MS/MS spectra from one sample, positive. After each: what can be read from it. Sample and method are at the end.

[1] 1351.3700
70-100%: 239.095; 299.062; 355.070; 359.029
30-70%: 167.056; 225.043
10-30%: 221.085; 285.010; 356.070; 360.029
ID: Reads as siloxane background ion. Elutes at 1.0 min.

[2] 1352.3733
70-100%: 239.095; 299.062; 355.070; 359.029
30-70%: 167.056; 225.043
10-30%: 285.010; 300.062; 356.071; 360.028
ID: Reads as siloxane background ion. Elutes at 1.0 min.

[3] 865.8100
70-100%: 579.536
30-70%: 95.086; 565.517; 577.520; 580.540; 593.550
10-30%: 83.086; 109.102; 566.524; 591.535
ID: By mass alone: 109.102 C8H13+, 95.086 C7H11+, 83.086 C6H11+. Elutes at 1.1 min.

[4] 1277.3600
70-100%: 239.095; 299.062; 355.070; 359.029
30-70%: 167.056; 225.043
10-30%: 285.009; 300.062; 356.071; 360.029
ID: Reads as siloxane background ion. Elutes at 1.0 min.

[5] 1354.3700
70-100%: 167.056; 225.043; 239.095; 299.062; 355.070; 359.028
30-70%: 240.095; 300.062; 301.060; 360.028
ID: Reads as siloxane background ion. Elutes at 1.1 min.

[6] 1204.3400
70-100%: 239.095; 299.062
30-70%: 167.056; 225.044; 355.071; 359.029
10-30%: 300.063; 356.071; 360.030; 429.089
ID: Reads as siloxane background ion. Elutes at 1.1 min.

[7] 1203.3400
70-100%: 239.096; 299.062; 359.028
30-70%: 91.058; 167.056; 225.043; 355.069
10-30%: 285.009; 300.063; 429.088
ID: Reads as siloxane background ion. Elutes at 1.1 min.

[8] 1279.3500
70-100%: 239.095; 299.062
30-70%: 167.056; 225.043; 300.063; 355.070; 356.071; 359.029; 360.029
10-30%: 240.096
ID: Reads as siloxane background ion. Elutes at 1.0 min.

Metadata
Source: Theonella swinhoei
Acquired on: Q Exactive
Study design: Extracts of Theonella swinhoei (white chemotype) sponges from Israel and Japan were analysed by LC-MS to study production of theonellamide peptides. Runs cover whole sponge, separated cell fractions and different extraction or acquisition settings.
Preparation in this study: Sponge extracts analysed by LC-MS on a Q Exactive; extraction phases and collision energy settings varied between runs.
Extract: 2-phase extraction
Data set: Theonella swinhoei (white chemotype)
